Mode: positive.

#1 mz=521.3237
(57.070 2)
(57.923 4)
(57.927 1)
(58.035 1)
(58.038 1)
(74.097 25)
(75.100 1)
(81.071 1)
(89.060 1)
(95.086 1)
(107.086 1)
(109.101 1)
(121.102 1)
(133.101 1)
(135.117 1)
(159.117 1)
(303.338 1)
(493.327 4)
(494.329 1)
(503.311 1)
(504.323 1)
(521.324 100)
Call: Best ion formula, uncertain: C31H46NaO5+. Another ion of the same compound would help confirm this. Elutes at 547 s.

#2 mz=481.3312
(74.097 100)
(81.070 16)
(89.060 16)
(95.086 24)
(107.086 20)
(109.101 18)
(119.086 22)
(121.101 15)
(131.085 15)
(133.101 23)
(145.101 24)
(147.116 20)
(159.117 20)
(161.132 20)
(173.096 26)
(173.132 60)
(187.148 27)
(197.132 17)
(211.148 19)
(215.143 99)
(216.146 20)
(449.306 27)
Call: Best ion formula, uncertain: C31H45O4+. Confidence 0.76. Elutes at 547 s.
Annotated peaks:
- 449.306 = C30H41O3+ loss of CH4O
- 215.143 = C15H19O+
- 211.148 = C16H19+
- 197.132 = C15H17+
- 187.148 = C14H19+
- 173.132 = C13H17+
- 173.096 = C12H13O+
- 161.132 = C12H17+
- 159.117 = C12H15+
- 147.116 = C11H15+
- 145.101 = C11H13+
- 133.101 = C10H13+
- 131.085 = C10H11+
- 121.101 = C9H13+
- 119.086 = C9H11+
- 109.101 = C8H13+
- 107.086 = C8H11+
- 95.086 = C7H11+
- 81.070 = C6H9+

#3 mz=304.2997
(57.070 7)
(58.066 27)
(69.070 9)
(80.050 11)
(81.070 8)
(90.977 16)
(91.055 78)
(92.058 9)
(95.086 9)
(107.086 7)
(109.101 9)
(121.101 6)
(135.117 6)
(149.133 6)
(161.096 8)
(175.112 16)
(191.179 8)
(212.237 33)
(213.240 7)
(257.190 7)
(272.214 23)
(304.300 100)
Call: Tentatively Benzododecinium, CCCCCCCCCCCC[N+](C)(C)Cc1ccccc1 or a related isomer (C21H38N, [M]+). A better scan would help confirm this. Confidence 0.50. Elutes at 548 s.
Annotated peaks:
- 304.300 = C21H38N+ precursor
- 212.237 = C14H30N+ loss of C7H8
- 191.179 = C14H23+ loss of C7H15N
- 149.133 = C11H17+ loss of C10H21N
- 135.117 = C10H15+ loss of C11H23N
- 121.101 = C9H13+ loss of C12H25N
- 109.101 = C8H13+ loss of C13H25N
- 107.086 = C8H11+ loss of C13H27N
- 95.086 = C7H11+
- 91.055 = C7H7+
- 81.070 = C6H9+
- 80.050 = C5H6N+
- 69.070 = C5H9+
- 58.066 = C3H8N+
- 57.070 = C4H9+
Possible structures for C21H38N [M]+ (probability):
- Benzododecinium, CCCCCCCCCCCC[N+](C)(C)Cc1ccccc1, p=0.42
- Cetylpyridinium, CCCCCCCCCCCCCCCC[n+]1ccccc1, p=0.08
- something else, p=0.50

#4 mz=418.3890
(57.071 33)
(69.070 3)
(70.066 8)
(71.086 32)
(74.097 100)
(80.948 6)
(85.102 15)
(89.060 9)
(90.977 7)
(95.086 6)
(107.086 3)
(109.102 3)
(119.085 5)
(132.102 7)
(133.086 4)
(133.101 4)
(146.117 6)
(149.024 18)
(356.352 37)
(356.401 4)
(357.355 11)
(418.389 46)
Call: Best ion formula, uncertain: C24H52NO4+. Confidence 0.52. Elutes at 550 s.
Annotated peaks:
- 418.389 = C24H52NO4+ precursor
- 356.352 = C22H46NO2+ loss of C2H6O2
- 146.117 = C7H16NO2+
- 133.101 = C10H13+
- 132.102 = C6H14NO2+
- 119.085 = C9H11+
- 95.086 = C7H11+
- 85.102 = C6H13+
- 74.097 = C4H12N+
- 71.086 = C5H11+
- 70.066 = C4H8N+
- 57.071 = C4H9+

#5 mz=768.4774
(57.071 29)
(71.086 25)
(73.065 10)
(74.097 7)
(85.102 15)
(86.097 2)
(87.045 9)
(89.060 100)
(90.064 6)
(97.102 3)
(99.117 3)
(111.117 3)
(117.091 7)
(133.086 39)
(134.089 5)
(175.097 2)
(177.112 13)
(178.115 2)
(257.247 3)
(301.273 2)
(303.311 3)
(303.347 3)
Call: Best ion formula, uncertain: C34H74NO15S+. Confidence 0.58. Elutes at 551 s.
Annotated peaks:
- 177.112 = C8H17O4+
- 133.086 = C6H13O3+
- 117.091 = C6H13O2+
- 89.060 = C4H9O2+
- 87.045 = C4H7O2+
- 85.102 = C6H13+
- 73.065 = C4H9O+
- 71.086 = C5H11+
- 57.071 = C4H9+
Possible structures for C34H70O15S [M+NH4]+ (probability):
- CCCCCCCCCCCCOCCOCCOCCOCCOCCOCCOCCOCCOCCOCCOCCOS(=O)(=O)O, p=0.49
- something else, p=0.51

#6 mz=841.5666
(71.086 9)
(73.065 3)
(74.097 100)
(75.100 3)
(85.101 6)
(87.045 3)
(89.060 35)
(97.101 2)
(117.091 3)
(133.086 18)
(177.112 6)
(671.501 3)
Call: By mass alone: 133.086 C6H13O3+, 89.060 C4H9O2+, 85.101 C6H13+. Possible markers: 133.086 (polyethylene glycol unit), 89.060 (polyethylene glycol unit). Formula: undetermined. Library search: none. Elutes at 552 s.

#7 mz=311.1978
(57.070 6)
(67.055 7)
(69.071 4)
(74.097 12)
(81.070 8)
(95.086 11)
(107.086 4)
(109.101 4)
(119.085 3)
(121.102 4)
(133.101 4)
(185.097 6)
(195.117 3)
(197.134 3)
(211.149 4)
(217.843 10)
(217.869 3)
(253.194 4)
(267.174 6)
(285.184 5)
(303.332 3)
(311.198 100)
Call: Ion formula C19H28NaO2+; adduct and structure open. Another ion of the same compound would help confirm this. Confidence 0.98. Elutes at 553 s.
Annotated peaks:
- 311.198 = C19H28NaO2+ precursor
- 253.194 = C19H25+ loss of H3NaO2
- 211.149 = C16H19+ loss of C3H9NaO2
- 185.097 = C13H13O+ loss of C6H15NaO
- 133.101 = C10H13+ loss of C9H15NaO2
- 121.102 = C9H13+ loss of C10H15NaO2
- 119.085 = C9H11+ loss of C10H17NaO2
- 109.101 = C8H13+
- 107.086 = C8H11+
- 95.086 = C7H11+
- 81.070 = C6H9+
- 69.071 = C5H9+
- 67.055 = C5H7+
- 57.070 = C4H9+

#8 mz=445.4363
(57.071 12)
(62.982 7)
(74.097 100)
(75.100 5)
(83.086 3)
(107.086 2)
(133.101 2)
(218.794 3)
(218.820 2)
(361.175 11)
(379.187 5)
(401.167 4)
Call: By mass alone: 74.097 C4H12N+. Candidate ion formulas, none certain: C26H57N2O3+, score 0.43. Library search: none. Elutes at 553 s.

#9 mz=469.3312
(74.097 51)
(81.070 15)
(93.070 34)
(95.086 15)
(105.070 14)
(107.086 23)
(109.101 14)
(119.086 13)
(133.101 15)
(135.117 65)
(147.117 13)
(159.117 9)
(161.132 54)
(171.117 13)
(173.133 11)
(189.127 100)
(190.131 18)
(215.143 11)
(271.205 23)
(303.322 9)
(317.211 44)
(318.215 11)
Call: Ion C30H45O4+, likely [M+H]+ of C30H44O4; structure open. Confidence 0.80. Elutes at 554 s.
Annotated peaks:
- 317.211 = C20H29O3+ loss of C10H16O
- 271.205 = C19H27O+ loss of C11H18O3
- 215.143 = C15H19O+
- 189.127 = C13H17O+
- 173.133 = C13H17+
- 171.117 = C13H15+
- 161.132 = C12H17+
- 159.117 = C12H15+
- 147.117 = C11H15+
- 135.117 = C10H15+
- 133.101 = C10H13+
- 119.086 = C9H11+
- 109.101 = C8H13+
- 107.086 = C8H11+
- 105.070 = C8H9+
- 95.086 = C7H11+
- 93.070 = C7H9+
- 81.070 = C6H9+

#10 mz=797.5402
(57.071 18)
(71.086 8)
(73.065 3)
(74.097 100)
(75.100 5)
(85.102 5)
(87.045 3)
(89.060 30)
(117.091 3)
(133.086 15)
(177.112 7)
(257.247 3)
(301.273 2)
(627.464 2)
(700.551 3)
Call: By mass alone: 133.086 C6H13O3+, 89.060 C4H9O2+. Possible markers: 89.060 (polyethylene glycol unit). Formula: undetermined. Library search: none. Elutes at 554 s.

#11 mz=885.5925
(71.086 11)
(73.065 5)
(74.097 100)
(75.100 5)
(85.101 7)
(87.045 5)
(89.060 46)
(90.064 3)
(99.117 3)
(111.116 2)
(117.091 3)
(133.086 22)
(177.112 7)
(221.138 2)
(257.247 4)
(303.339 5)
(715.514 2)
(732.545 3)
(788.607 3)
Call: By mass alone: 133.086 C6H13O3+, 89.060 C4H9O2+, 87.045 C4H7O2+, 85.101 C6H13+. Possible markers: 133.086 (polyethylene glycol unit), 89.060 (polyethylene glycol unit). Formula: undetermined. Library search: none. Elutes at 555 s.

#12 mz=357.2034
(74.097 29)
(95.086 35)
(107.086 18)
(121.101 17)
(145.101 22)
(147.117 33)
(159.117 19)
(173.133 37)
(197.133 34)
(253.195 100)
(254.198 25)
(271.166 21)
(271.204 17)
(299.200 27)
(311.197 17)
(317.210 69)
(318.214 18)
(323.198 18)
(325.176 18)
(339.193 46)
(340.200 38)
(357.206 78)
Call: Ion C20H30NaO4+, likely [M+Na]+ of C20H30O4; structure open. Confidence 0.86. Elutes at 556 s.
Annotated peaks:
- 357.206 = C20H30NaO4+ precursor
- 340.200 = C20H29NaO3+•
- 339.193 = C20H28NaO3+ loss of H2O
- 299.200 = C20H27O2+ loss of H3NaO2
- 271.204 = C17H28NaO+ loss of C3H2O3
- 253.195 = C19H25+ loss of CH5NaO4
- 197.133 = C15H17+ loss of C5H13NaO4
- 173.133 = C13H17+ loss of C7H13NaO4
- 159.117 = C12H15+ loss of C8H15NaO4
- 147.117 = C11H15+
- 145.101 = C11H13+
- 121.101 = C9H13+
- 107.086 = C8H11+
- 95.086 = C7H11+

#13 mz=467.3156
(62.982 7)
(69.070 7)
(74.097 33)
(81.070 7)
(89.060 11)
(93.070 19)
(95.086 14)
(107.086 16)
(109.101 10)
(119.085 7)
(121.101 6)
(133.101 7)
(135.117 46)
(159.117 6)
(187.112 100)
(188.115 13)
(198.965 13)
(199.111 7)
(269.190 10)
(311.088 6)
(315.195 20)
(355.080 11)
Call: Best ion formula, uncertain: C30H43O4+. A better scan would help confirm this. Confidence 0.82. Elutes at 558 s.
Annotated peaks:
- 315.195 = C20H27O3+ loss of C10H16O
- 269.190 = C19H25O+ loss of C11H18O3
- 199.111 = C14H15O+
- 187.112 = C13H15O+
- 159.117 = C12H15+
- 135.117 = C10H15+
- 133.101 = C10H13+
- 121.101 = C9H13+
- 119.085 = C9H11+
- 109.101 = C8H13+
- 107.086 = C8H11+
- 95.086 = C7H11+
- 93.070 = C7H9+
- 81.070 = C6H9+
- 69.070 = C5H9+

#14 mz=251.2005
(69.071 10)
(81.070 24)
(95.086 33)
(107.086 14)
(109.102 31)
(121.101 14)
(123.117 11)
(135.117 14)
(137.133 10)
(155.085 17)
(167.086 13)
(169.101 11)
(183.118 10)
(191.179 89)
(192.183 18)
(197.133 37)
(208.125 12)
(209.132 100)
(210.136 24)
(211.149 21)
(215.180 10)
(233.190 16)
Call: Ion C16H27O2+, likely [M+H]+ of C16H26O2; structure open. Confidence 0.73. Elutes at 559 s.
Annotated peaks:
- 233.190 = C16H25O+ loss of H2O
- 215.180 = C16H23+ loss of 2 H2O
- 191.179 = C14H23+ loss of C2H4O2
- 137.133 = C10H17+ loss of C6H10O2
- 135.117 = C10H15+ loss of C6H12O2
- 123.117 = C9H15+ loss of C7H12O2
- 121.101 = C9H13+ loss of C7H14O2
- 109.102 = C8H13+ loss of C8H14O2
- 107.086 = C8H11+ loss of C8H16O2
- 95.086 = C7H11+ loss of C9H16O2
- 81.070 = C6H9+ loss of C10H18O2
- 69.071 = C5H9+ loss of C11H18O2
Possible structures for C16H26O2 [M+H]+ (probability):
- Sclareolide, CC1(C)CCCC2(C)C1CCC1(C)OC(=O)CC12, p=0.12
- CC1CCC2C(C)(C)CCCC23OC(=O)CC13C, p=0.07
- CC1CCC2C(C)(C)CCCC23CC(=O)OC13C, p=0.05
- CC1CC2C(C)(C)CCCC2(C)C2CC(=O)OC12, p=0.04
- something else, p=0.72

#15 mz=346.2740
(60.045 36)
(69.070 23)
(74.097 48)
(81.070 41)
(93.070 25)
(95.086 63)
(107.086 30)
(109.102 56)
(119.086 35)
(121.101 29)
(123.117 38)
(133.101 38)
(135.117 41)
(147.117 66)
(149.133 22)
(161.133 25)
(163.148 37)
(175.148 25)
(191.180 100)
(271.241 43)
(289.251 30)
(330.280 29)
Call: Best ion formula, uncertain: C22H36NO2+. Confidence 0.79. Elutes at 561 s.
Annotated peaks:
- 191.180 = C14H23+ loss of C8H13NO2
- 175.148 = C13H19+ loss of C9H17NO2
- 163.148 = C12H19+ loss of C10H17NO2
- 161.133 = C12H17+ loss of C10H19NO2
- 149.133 = C11H17+ loss of C11H19NO2
- 147.117 = C11H15+ loss of C11H21NO2
- 135.117 = C10H15+
- 133.101 = C10H13+
- 123.117 = C9H15+
- 121.101 = C9H13+
- 119.086 = C9H11+
- 109.102 = C8H13+
- 107.086 = C8H11+
- 95.086 = C7H11+
- 93.070 = C7H9+
- 81.070 = C6H9+
- 74.097 = C4H12N+
- 69.070 = C5H9+
- 60.045 = C2H6NO+

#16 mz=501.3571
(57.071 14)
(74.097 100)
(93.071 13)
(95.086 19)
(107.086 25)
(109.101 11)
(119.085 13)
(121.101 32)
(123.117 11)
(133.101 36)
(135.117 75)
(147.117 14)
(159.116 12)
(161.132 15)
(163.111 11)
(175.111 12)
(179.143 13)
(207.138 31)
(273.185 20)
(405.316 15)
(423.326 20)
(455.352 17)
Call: Ion formula C31H49O5+; adduct and structure open. Confidence 1.00. Elutes at 561 s.
Annotated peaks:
- 455.352 = C30H47O3+ loss of CH2O2
- 423.326 = C29H43O2+ loss of C2H6O3
- 405.316 = C29H41O+ loss of C2H8O4
- 273.185 = C18H25O2+
- 207.138 = C13H19O2+
- 179.143 = C12H19O+
- 175.111 = C12H15O+
- 163.111 = C11H15O+
- 161.132 = C12H17+
- 159.116 = C12H15+
- 147.117 = C11H15+
- 135.117 = C10H15+
- 133.101 = C10H13+
- 123.117 = C9H15+
- 121.101 = C9H13+
- 119.085 = C9H11+
- 109.101 = C8H13+
- 107.086 = C8H11+
- 95.086 = C7H11+
- 93.071 = C7H9+
- 57.071 = C4H9+

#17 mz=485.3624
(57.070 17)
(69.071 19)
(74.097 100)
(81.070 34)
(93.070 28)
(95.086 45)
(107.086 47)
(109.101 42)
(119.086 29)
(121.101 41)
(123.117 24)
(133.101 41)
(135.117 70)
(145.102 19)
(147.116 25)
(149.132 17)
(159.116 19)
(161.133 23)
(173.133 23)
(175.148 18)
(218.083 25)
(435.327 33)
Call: Ion formula C31H49O4+; adduct and structure open. Confidence 1.00. Elutes at 562 s.
Annotated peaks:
- 435.327 = C30H43O2+ loss of CH6O2
- 175.148 = C13H19+
- 173.133 = C13H17+
- 161.133 = C12H17+
- 159.116 = C12H15+
- 149.132 = C11H17+
- 147.116 = C11H15+
- 145.102 = C11H13+
- 135.117 = C10H15+
- 133.101 = C10H13+
- 123.117 = C9H15+
- 121.101 = C9H13+
- 119.086 = C9H11+
- 109.101 = C8H13+
- 107.086 = C8H11+
- 95.086 = C7H11+
- 93.070 = C7H9+
- 81.070 = C6H9+
- 69.071 = C5H9+
- 57.070 = C4H9+

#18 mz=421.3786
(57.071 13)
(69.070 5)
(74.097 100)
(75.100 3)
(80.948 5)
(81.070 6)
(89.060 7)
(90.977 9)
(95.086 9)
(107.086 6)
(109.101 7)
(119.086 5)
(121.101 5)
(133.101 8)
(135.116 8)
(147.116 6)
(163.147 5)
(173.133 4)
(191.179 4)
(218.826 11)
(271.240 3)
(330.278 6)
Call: By mass alone: 133.101 C10H13+, 109.101 C8H13+, 107.086 C8H11+, 95.086 C7H11+, 89.060 C4H9O2+, 81.070 C6H9+. Formula: undetermined. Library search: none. Elutes at 562 s.

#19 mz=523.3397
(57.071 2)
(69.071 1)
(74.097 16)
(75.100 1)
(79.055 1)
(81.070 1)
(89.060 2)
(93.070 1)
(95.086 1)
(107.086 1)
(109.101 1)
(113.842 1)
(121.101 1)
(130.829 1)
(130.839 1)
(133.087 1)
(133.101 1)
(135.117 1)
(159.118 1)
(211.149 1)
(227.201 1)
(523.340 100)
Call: Ion formula C31H48NaO5+; adduct and structure open. Another ion of the same compound would help confirm this. Elutes at 562 s.

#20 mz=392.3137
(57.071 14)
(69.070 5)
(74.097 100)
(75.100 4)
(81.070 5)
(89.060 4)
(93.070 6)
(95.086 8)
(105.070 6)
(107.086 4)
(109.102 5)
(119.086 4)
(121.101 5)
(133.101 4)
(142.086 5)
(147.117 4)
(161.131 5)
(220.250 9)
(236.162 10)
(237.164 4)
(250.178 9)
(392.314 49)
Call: Ion C22H43NNaO3+, likely [M+Na]+ of C22H43NO3; structure open. Another ion of the same compound would help confirm this. Confidence 0.84. Elutes at 564 s.
Annotated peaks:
- 392.314 = C22H43NNaO3+ precursor
- 250.178 = C13H25NNaO2+ loss of C9H18O
- 236.162 = C12H23NNaO2+ loss of C10H20O
- 147.117 = C11H15+
- 142.086 = C7H12NO2+
- 133.101 = C10H13+
- 121.101 = C9H13+
- 109.102 = C8H13+
- 107.086 = C8H11+
- 105.070 = C8H9+
- 95.086 = C7H11+
- 93.070 = C7H9+
- 81.070 = C6H9+
- 74.097 = C4H12N+
- 69.070 = C5H9+
- 57.071 = C4H9+

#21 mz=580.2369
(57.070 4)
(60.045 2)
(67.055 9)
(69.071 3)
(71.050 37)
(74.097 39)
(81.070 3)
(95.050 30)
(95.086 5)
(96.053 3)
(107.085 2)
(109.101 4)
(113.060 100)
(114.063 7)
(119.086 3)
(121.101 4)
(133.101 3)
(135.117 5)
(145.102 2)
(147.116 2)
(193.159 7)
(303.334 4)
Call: By mass alone: 113.060 C6H9O2+, 95.086 C7H11+, 95.050 C6H7O+. Formula: undetermined. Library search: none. Elutes at 565 s.

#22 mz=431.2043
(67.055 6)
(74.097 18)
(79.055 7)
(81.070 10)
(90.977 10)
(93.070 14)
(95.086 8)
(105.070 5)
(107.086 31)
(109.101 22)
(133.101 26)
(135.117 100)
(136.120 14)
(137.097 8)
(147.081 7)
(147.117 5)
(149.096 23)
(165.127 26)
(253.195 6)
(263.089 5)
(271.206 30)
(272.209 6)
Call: Ion C22H32NaO7+, likely [M+Na]+ of C22H32O7; structure open. A better scan would help confirm this. Confidence 0.87. Elutes at 566 s.
Annotated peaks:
- 271.206 = C19H27O+ loss of C3H5NaO6
- 263.089 = C12H16NaO5+ loss of C10H16O2
- 253.195 = C19H25+ loss of C3H7NaO7
- 165.127 = C11H17O+
- 149.096 = C10H13O+
- 147.117 = C11H15+
- 147.081 = C10H11O+
- 137.097 = C9H13O+
- 135.117 = C10H15+
- 133.101 = C10H13+
- 109.101 = C8H13+
- 107.086 = C8H11+
- 105.070 = C8H9+
- 95.086 = C7H11+
- 93.070 = C7H9+
- 81.070 = C6H9+
- 79.055 = C6H7+
- 67.055 = C5H7+

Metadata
Source given for the study: environmental samples
Mass spectrometer: Q Exactive HF
Study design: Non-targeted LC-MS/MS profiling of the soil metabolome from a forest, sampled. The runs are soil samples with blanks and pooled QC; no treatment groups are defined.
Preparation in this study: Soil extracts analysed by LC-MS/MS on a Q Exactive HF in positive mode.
Material: forest soil
Setting: forest
Method: positive mode LC-MS/MS, Q Exactive HF
Study: Tuebingen Forest Soil Meta-Metabolome
Tags: Soil, Meta-Metabolome
